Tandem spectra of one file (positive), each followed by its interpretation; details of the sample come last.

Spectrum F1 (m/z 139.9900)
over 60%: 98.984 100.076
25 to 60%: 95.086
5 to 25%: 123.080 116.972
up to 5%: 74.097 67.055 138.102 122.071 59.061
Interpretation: No confident formula. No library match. tR 21.9 min.

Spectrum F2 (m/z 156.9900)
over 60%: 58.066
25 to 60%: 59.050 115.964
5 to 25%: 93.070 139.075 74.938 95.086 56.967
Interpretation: No confident formula. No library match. tR 21.9 min.

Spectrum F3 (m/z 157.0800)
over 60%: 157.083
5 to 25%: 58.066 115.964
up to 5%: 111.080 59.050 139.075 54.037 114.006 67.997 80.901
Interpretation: By mass alone: 58.066 C3H8N+. No confident formula. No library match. tR 21.9 min.

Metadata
Mass spectrometer: Q Exactive
Preparation in this study: Purified compounds analysed on a Q Exactive mass spectrometer.
Run details: run type: standard; method: Q Exactive
Study: Theonella swinhoei standards
Accession: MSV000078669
